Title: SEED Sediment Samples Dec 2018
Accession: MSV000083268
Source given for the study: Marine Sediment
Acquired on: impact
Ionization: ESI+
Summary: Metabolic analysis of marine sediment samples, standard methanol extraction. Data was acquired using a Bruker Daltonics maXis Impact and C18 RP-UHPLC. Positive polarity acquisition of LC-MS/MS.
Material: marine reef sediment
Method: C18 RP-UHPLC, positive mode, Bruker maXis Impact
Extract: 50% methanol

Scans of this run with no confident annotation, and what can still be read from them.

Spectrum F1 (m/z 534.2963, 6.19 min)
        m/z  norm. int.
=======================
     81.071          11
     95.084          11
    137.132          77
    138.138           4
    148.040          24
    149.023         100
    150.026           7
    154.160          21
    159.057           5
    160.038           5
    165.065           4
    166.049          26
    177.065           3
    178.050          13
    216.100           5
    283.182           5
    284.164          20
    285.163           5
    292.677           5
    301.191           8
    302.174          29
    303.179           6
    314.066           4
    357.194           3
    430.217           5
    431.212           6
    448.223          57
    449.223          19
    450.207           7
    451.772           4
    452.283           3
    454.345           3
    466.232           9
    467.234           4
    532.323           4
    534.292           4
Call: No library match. Candidate ion formulas, none certain: C31H40N3O5+ (70% of fragment height). Low-mass fragments fit 137.132 C10H17+.

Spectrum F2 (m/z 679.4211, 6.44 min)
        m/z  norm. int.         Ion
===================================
    105.033          26    C7H5O+
    122.059           9  C5H6N4+•
    133.086           6
    134.060          12   C8H8NO+
    137.133          32   C10H17+
    148.040           7  C8H6NO2+
    154.159          25  C10H20N+
    158.961           8
    200.954           6
    216.923           6
    257.200           9
    258.186          37 C17H24NO+
    259.185          10
    284.167           8
    300.202           9
    301.186           5 C13H25N4O4+
    307.268           7
    328.226           5
    405.219          32 C25H29N2O3+
    406.219          20
    422.242          22
    423.244          11
    557.378           6
    558.372           8
    559.377           8
    677.379           6
    679.423         100 C42H55N4O4+ precursor
Call: C42H55N4O4+; most likely C42H54N4O4 as [M+H]+. No structure assigned. Confidence 0.76.

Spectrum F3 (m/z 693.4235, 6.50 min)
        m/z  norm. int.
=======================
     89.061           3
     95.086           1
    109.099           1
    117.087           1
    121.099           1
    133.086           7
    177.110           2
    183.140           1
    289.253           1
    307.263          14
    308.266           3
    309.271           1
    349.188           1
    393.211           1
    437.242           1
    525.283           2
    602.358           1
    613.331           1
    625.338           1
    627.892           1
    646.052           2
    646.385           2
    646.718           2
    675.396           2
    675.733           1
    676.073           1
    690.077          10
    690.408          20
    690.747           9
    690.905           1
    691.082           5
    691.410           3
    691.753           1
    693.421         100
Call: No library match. No formula scored well. Low-mass fragments fit 133.086 C6H13O3+, 95.086 C7H11+.

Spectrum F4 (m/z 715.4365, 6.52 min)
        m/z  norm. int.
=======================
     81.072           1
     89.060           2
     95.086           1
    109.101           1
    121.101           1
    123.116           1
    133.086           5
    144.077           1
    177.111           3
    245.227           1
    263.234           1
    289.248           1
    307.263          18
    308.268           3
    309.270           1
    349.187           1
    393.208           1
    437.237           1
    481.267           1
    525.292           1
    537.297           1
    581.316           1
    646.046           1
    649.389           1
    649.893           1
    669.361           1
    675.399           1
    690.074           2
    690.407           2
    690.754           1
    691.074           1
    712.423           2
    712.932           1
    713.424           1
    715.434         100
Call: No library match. No formula scored well. Low-mass fragments fit 133.086 C6H13O3+, 95.086 C7H11+, 89.060 C4H9O2+.

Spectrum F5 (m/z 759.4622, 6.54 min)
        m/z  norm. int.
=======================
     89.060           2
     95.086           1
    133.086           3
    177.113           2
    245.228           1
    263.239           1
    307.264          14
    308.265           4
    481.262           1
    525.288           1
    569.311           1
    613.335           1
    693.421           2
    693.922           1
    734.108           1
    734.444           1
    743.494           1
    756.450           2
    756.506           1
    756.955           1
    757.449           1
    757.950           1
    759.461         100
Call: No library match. No formula scored well. Low-mass fragments fit 133.086 C6H13O3+, 95.086 C7H11+, 89.060 C4H9O2+.

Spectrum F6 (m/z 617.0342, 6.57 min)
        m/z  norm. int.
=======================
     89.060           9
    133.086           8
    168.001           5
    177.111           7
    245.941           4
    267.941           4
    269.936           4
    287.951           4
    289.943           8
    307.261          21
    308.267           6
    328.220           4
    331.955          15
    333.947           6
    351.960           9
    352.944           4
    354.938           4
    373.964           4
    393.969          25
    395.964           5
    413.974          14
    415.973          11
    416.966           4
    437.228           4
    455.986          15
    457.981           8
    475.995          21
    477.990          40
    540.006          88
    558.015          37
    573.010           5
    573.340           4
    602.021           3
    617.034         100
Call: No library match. No formula scored well. Low-mass fragments fit 133.086 C6H13O3+, 89.060 C4H9O2+.

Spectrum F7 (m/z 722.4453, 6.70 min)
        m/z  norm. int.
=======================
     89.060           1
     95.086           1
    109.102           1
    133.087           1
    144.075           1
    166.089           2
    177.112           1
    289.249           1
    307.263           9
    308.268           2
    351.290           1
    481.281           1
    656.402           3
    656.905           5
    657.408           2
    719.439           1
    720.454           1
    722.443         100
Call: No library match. No formula scored well. Low-mass fragments fit 95.086 C7H11+, 89.060 C4H9O2+.

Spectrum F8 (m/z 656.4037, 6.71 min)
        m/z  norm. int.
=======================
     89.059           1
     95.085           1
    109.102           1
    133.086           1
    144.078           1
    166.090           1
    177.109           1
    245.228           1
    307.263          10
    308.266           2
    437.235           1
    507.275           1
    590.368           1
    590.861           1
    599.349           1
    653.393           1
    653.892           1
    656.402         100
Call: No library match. No formula scored well. Low-mass fragments fit 133.086 C6H13O3+, 89.059 C4H9O2+.

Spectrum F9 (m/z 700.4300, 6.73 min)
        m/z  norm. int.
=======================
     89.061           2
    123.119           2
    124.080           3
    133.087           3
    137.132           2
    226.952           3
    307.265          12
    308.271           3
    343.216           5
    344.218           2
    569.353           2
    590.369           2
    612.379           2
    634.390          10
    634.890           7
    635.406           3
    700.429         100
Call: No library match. No formula scored well. Low-mass fragments fit 137.132 C10H17+, 133.087 C6H13O3+.

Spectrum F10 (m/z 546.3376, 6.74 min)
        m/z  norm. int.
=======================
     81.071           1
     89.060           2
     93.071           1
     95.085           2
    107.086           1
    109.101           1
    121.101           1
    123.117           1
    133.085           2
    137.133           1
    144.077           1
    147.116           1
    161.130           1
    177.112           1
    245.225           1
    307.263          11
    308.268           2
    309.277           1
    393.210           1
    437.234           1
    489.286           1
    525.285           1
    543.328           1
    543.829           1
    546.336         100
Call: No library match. No formula scored well. Low-mass fragments fit 137.133 C10H17+, 123.117 C9H15+, 109.101 C8H13+, 95.085 C7H11+, 89.060 C4H9O2+.

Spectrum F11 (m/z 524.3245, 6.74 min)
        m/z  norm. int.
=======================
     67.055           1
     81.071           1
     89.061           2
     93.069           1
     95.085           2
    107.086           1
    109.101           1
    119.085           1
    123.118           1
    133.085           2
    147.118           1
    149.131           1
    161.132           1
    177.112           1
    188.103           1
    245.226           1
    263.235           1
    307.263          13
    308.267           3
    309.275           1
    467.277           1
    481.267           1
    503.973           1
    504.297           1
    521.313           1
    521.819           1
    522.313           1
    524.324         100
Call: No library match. No formula scored well. Low-mass fragments fit 119.085 C9H11+, 107.086 C8H11+, 95.085 C7H11+.

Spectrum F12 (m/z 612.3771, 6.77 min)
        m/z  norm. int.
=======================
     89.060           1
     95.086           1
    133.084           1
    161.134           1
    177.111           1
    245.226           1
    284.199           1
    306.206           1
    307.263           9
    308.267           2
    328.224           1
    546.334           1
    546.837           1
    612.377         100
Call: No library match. No formula scored well. Low-mass fragments fit 95.086 C7H11+, 89.060 C4H9O2+.

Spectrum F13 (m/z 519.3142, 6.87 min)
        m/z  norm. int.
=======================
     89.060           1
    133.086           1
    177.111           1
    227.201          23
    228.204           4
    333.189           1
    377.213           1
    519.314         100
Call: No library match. Candidate ion formulas, none certain: C24H48NaO10+ (75% of fragment height); C30H47O5S+ (75% of fragment height).

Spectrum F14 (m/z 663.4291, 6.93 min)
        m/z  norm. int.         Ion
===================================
    227.200           1 C14H27O2+
    228.204           1
    663.430         100 C32H64NaO12+ precursor
Call: Likely CCCCCCCCCCCC(=O)OCCOCCOCCOCCOCCOCCOCCOCCOCCOCCO or a close isomer (C32H64O12, [M+Na]+). Confidence 0.75.
Ranked candidates for C32H64O12 [M+Na]+: CCCCCCCCCCCC(=O)OCCOCCOCCOCCOCCOCCOCCOCCOCCOCCO (0.75); something else (0.25)

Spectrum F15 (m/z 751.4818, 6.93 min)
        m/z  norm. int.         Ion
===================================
    227.201           1 C14H27O2+
    228.204           1
    751.482         100 C36H72NaO14+ precursor
Call: [M+Na]+ of C36H72O14; a weak lead is CCCCCCCCCCCC(=O)OCCOCCOCCOCCOCCOCCOCCOCCOCCOCCOCCOCCO or something close to it. Confidence 0.58.
Ranked candidates for C36H72O14 [M+Na]+: CCCCCCCCCCCC(=O)OCCOCCOCCOCCOCCOCCOCCOCCOCCOCCOCCOCCO (0.58); something else (0.42)

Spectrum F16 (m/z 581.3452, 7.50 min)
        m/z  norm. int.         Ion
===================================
     64.980           3   CH2ClO+
     87.044           3   C4H7O2+
    302.244          17
    449.227           5 C26H38ClO2S+
    482.274           3
    493.263           4
    537.309           6
    579.338           3
    581.344         100
Call: Best ion formula, uncertain: C33H54ClO4S+. A better scan would help confirm this. Confidence 0.73.
